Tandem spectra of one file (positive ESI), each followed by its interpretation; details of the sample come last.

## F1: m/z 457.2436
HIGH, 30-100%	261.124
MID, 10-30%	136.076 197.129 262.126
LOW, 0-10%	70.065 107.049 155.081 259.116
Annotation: [M+H]+ of C24H32N4O5; a weak lead is Mabetailiamide, CC(C)C1NC(=O)C2CCCN2C(=O)C(Cc2ccc(O)cc2)NC(=O)C2CCCN2C1=O or something close to it. Likely class: Carboxylic acids and derivatives. Elutes at 1.2 min.
Assigned peaks: 70.065 C4H8N+; 136.076 C8H10NO+; 155.081 C7H11N2O2+; 197.129 C10H17N2O2+; 261.124 C14H17N2O3+ loss of C10H16N2O2
Possible structures for C24H32N4O5 [M+H]+ (probability): Mabetailiamide, CC(C)C1NC(=O)C2CCCN2C(=O)C(Cc2ccc(O)cc2)NC(=O)C2CCCN2C1=O, p=60%; none of these, p=40%

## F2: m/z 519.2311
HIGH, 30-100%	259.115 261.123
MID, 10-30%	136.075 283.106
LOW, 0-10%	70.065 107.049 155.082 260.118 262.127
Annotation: Small ions: 70.065 C4H8N+. Tentative formulas, best first: C26H35N2O9+ (100% of fragment height). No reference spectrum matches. Elutes at 1.2 min.

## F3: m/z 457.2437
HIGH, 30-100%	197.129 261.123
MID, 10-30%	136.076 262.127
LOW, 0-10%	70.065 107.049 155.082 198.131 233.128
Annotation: [M+H]+ of C24H32N4O5; a weak lead is Mabetailiamide, CC(C)C1NC(=O)C2CCCN2C(=O)C(Cc2ccc(O)cc2)NC(=O)C2CCCN2C1=O or something close to it. Likely class: Carboxylic acids and derivatives. Elutes at 1.7 min.
Assigned peaks: 70.065 C4H8N+; 107.049 C7H7O+; 136.076 C8H10NO+; 155.082 C7H11N2O2+; 197.129 C10H17N2O2+; 233.128 C13H17N2O2+; 261.123 C14H17N2O3+ loss of C10H16N2O2
Possible structures for C24H32N4O5 [M+H]+ (probability): Mabetailiamide, CC(C)C1NC(=O)C2CCCN2C(=O)C(Cc2ccc(O)cc2)NC(=O)C2CCCN2C1=O, p=60%; none of these, p=40%

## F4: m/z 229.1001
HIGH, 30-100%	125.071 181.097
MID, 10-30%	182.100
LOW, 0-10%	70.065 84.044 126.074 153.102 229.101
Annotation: [M+H]+ of C10H16N2O2S; a weak lead is cyclo(methionylpropyl), CSCCC1NC(=O)C2CCCN2C1=O or something close to it. Elutes at 2.0 min.
Assigned peaks: 70.065 C4H8N+ loss of C6H9NO2S; 84.044 C4H6NO+ loss of C6H11NOS; 125.071 C6H9N2O+ loss of C4H8OS; 153.102 C8H13N2O+ loss of C2H4OS; 181.097 C9H13N2O2+ loss of CH4S; 229.101 precursor
Possible structures for C10H16N2O2S [M+H]+ (probability): cyclo(methionylpropyl), CSCCC1NC(=O)C2CCCN2C1=O, p=60%; none of these, p=40%

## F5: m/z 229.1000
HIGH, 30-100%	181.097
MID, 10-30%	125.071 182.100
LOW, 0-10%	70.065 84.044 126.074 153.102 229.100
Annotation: [M+H]+ of C10H16N2O2S; a weak lead is cyclo(methionylpropyl), CSCCC1NC(=O)C2CCCN2C1=O or something close to it. Elutes at 2.8 min.
Assigned peaks: 70.065 C4H8N+ loss of C6H9NO2S; 125.071 C6H9N2O+ loss of C4H8OS; 153.102 C8H13N2O+ loss of C2H4OS; 181.097 C9H13N2O2+ loss of CH4S; 229.100 precursor
Possible structures for C10H16N2O2S [M+H]+ (probability): cyclo(methionylpropyl), CSCCC1NC(=O)C2CCCN2C1=O, p=60%; none of these, p=40%

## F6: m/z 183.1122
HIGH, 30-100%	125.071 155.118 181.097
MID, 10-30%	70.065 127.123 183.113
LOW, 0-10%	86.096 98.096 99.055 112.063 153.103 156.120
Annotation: Likely formula C9H14N2O2 ([M+H]+, ion C9H15N2O2+). Elutes at 2.8 min.
Assigned peaks: 70.065 C4H8N+ loss of C5H7NO2; 86.096 C5H12N+ loss of C4H3NO2; 98.096 C6H12N+ loss of C3H3NO2; 99.055 C4H7N2O+ loss of C5H8O; 125.071 C6H9N2O+ loss of C3H6O; 127.123 C7H15N2+ loss of C2O2; 153.103 C8H13N2O+ loss of CH2O; 155.118 C8H15N2O+ loss of CO; 183.113 precursor

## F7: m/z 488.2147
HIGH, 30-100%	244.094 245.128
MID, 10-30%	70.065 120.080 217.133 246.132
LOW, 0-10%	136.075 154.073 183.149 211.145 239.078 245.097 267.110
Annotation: Small ions: 120.080 C8H10N+, 70.065 C4H8N+. Formula: undetermined. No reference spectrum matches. Elutes at 4.3 min.

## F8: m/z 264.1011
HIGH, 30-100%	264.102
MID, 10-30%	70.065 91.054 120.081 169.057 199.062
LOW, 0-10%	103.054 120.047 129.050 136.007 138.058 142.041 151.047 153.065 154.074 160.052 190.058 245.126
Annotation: Best ion formula, uncertain: C17H14NO2+. This scan alone may not settle the call. Elutes at 4.4 min.

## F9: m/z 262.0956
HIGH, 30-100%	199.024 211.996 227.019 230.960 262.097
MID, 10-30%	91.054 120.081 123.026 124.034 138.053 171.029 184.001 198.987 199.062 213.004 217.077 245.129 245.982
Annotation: Ion formula C16H12N3O+; adduct and structure open. This scan alone may not settle the call. Much of the strong signal is not assigned to this ion. Elutes at 4.6 min.

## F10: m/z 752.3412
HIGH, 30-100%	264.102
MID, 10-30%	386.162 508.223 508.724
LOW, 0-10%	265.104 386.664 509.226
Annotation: Best ion formula, uncertain: C35H51N7NaO8S+. This ion alone may not settle the call. Elutes at 4.6 min.

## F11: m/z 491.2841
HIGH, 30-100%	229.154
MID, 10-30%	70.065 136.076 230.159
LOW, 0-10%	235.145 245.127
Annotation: [M+H]+ of C25H38N4O6; a weak lead is tyrosyl-l-valyl-l-prolyl-l-leucine, CC(C)CC(NC(=O)C1CCCN1C(=O)C(NC(=O)C(N)Cc1ccc(O)cc1)C(C)C)C(=O)O or something close to it. Elutes at 4.8 min.
Assigned peaks: 70.065 C4H8N+; 136.076 C8H10NO+; 229.154 C11H21N2O3+; 235.145 C13H19N2O2+; 245.127 C14H17N2O2+
Possible structures for C25H38N4O6 [M+H]+ (probability): tyrosyl-l-valyl-l-prolyl-l-leucine, CC(C)CC(NC(=O)C1CCCN1C(=O)C(NC(=O)C(N)Cc1ccc(O)cc1)C(C)C)C(=O)O, p=44%; CCC(C)C(NC(=O)C1CCCN1C(=O)C(NC(=O)C(N)Cc1ccc(O)cc1)C(C)C)C(=O)O (in silico), p=4%; none of these, p=52%

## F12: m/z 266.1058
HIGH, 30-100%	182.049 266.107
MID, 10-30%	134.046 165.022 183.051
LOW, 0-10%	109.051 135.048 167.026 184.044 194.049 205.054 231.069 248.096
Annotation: [M+H]+ of C11H15N5OS, probably CSc1nc(NCC=C(C)CO)c2[nH]cnc2n1. Likely class: Imidazopyrimidines. Elutes at 4.9 min.
Assigned peaks: 134.046 C5H4N5+ loss of C6H12OS; 165.022 C6H5N4S+ (piece *c1nc(SC)nc2nc[nH]c12); 167.026 C7H7N2OS+ loss of C4H9N3; 182.049 C6H8N5S+ (piece *Nc1nc(SC)nc2nc[nH]c12); 248.096 C11H14N5S+ loss of H2O; 266.107 precursor
Possible structures for C11H15N5OS [M+H]+ (probability): CSc1nc(NCC=C(C)CO)c2[nH]cnc2n1, p=73%; none of these, p=27%

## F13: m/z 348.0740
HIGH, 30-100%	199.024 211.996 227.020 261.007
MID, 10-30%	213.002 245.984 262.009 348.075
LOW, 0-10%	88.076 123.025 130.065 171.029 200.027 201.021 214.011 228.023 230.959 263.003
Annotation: Best ion formula, uncertain: C14H22NO3S3+. Elutes at 5.0 min.
Assigned peaks: 88.076 C4H10NO+; 123.025 C7H7S+; 130.065 C9H8N+; 171.029 C8H11S2+ loss of C6H11NO3S; 199.024 C9H11OS2+ loss of C5H11NO2S; 211.996 C9H8O2S2+•; 227.020 C10H11O2S2+ loss of C4H11NOS; 230.959 C8H7O2S3+ loss of C6H15NO; 245.984 C9H10O2S3+•; 261.007 C10H13O2S3+ loss of C4H9NO; 263.003 C13H11S3+ loss of CH11NO3; 348.075 precursor

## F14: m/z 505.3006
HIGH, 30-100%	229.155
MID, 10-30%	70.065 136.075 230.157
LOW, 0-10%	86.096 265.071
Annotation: [M+H]+ of C26H40N4O6; a weak lead is CCC(C)C(NC(=O)C1CCCN1C(=O)C(NC(=O)C(N)Cc1ccc(O)cc1)C(C)CC)C(=O)O or something close to it. Elutes at 5.3 min.
Assigned peaks: 70.065 C4H8N+; 86.096 C5H12N+; 136.075 C8H10NO+; 229.155 C11H21N2O3+

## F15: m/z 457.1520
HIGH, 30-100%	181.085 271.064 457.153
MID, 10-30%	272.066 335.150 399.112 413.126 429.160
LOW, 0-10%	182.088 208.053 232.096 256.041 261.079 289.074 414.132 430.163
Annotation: Likely formula C22H24N4O5S ([M+H]+, ion C22H25N4O5S+). Elutes at 5.8 min.
Assigned peaks: 181.085 C10H13O3+; 208.053 C9H10N3OS+; 232.096 C13H14NO3+; 256.041 C14H10NO2S+; 335.150 C19H19N4O2+ loss of C3H6O3S; 399.112 C19H19N4O4S+ loss of C3H6O; 413.126 C20H21N4O4S+ loss of C2H4O; 429.160 C21H25N4O4S+ loss of CO; 457.153 precursor

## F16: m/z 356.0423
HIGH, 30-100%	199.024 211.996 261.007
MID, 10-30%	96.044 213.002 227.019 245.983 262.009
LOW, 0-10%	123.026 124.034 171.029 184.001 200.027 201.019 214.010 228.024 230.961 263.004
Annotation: Tentative formulas, best first: C14H14NO8S+ (95% of fragment height). Top candidate: [M+H]+ of C14H13NO8S. Under C14H14NO8S+: main product ions: 261.007 C9H9O7S+, 227.019 C9H7O7+, 213.002 C8H5O7+, 199.024 C8H7O6+, 171.029 C7H7O5+, 123.026 C7H7S+, 96.044 C5H6NO+. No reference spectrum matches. Elutes at 5.9 min.

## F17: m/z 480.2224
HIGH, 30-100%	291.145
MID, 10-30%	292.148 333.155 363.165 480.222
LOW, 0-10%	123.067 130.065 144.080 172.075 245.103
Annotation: Small ions: 130.065 C9H8N+. Tentative formulas, best first: C25H38NO4S2+ (100% of fragment height). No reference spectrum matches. Elutes at 6.1 min.

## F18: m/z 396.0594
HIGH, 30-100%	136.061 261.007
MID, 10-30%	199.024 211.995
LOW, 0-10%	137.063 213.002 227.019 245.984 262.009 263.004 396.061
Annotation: Formula: undetermined. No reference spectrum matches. Elutes at 6.1 min.

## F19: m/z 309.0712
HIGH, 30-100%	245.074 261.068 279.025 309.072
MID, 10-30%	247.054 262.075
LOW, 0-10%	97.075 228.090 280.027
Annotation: Mass differences fit CH4S to 261.068. Tentative formulas, best first: C14H17N2O2S2+ (87% of fragment height). Top candidate: [M+H]+ of C14H16N2O2S2. Under C14H17N2O2S2+: main product ions: 279.025 C12H11N2O2S2+, 261.068 C13H13N2O2S+, 247.054 C12H11N2O2S+, 245.074 C13H13N2OS+, 97.075 C5H9N2+. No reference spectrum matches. Elutes at 6.3 min.

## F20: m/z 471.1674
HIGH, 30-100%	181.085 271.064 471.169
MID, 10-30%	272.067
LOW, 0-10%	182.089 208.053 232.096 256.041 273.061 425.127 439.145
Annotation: Best ion formula, uncertain: C23H27N4O5S+. Elutes at 6.4 min.
Assigned peaks: 181.085 C10H13O3+; 208.053 C9H10N3OS+; 232.096 C13H14NO3+; 256.041 C14H10NO2S+; 471.169 precursor

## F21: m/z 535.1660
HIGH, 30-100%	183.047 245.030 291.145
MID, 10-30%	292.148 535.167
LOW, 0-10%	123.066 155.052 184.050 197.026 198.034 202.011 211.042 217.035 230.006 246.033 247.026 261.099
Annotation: Best ion formula, uncertain: C24H31N4O6S2+. This ion alone may not settle the call. Elutes at 6.6 min.
Assigned peaks: 123.066 C5H7N4+; 155.052 C8H11OS+; 183.047 C9H11O2S+; 211.042 C10H11O3S+; 535.167 precursor

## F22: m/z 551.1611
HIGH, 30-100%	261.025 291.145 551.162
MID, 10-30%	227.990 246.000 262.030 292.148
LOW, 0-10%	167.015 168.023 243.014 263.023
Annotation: Tentative formulas, best first: C19H35O16S+ (100% of fragment height). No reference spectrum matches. Elutes at 6.6 min.

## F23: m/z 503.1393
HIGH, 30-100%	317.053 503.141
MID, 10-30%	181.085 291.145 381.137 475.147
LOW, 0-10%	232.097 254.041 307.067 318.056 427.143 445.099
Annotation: Likely formula C23H26N4O5S2 ([M+H]+, ion C23H27N4O5S2+). Elutes at 6.7 min.
Assigned peaks: 181.085 C10H13O3+; 232.097 C13H14NO3+; 254.041 C10H12N3OS2+; 291.145 C14H19N4O3+; 317.053 C14H13N4OS2+ loss of C9H14O4; 381.137 C20H21N4O2S+ loss of C3H6O3S; 445.099 C20H21N4O4S2+ loss of C3H6O; 475.147 C22H27N4O4S2+ loss of CO; 503.141 precursor

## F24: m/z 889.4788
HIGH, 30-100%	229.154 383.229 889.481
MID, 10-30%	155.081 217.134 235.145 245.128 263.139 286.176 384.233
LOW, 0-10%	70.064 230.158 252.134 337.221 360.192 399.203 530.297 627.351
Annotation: [M+H]+ of C46H64N8O10; a weak lead is CCC(C)C(NC(=O)C1CCCN1C(=O)CNC(=O)C1CCCN1C(=O)C(Cc1ccccc1)NC(=O)C1CCCN1C(=O)C(Cc1ccc(O)cc1)NC(=O)C(N)C(C)C)C(=O)O or something close to it. Likely class: Carboxylic acids and derivatives. Elutes at 6.7 min.
Assigned peaks: 70.064 C4H8N+; 155.081 C7H11N2O2+; 217.134 C13H17N2O+; 229.154 C11H21N2O3+; 235.145 C13H19N2O2+; 245.128 C14H17N2O2+; 252.134 C12H18N3O3+; 263.139 C14H19N2O3+; 889.481 precursor
Possible structures for C46H64N8O10 [M+H]+ (probability): CCC(C)C(NC(=O)C1CCCN1C(=O)CNC(=O)C1CCCN1C(=O)C(Cc1ccccc1)NC(=O)C1CCCN1C(=O)C(Cc1ccc(O)cc1)NC(=O)C(N)C(C)C)C(=O)O, p=37%; CCC(C)C(NC(=O)C1CCCN1C(=O)CNC(=O)C1CCCN1C(=O)C(Cc1ccccc1)NC(=O)C1CCCN1C(=O)C(NC(=O)C(N)Cc1ccc(O)cc1)C(C)C)C(=O)O (in silico), p=3%; none of these, p=60%

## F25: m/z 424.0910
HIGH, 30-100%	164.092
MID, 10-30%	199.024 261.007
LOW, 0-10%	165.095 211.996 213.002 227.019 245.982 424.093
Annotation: Tentative formulas, best first: C15H22NO11S+ (100% of fragment height). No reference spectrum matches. Elutes at 6.8 min.

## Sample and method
Organism: Burkholderia
MS platform: impact
Strain: Burkholderia cenocepacia J2315
Extract: ethyl acetate
Time: 48 h
Medium: LB
Project: Burkholderia trimethoprim LB
Tags: Burkholderia, Trimethoprim
MassIVE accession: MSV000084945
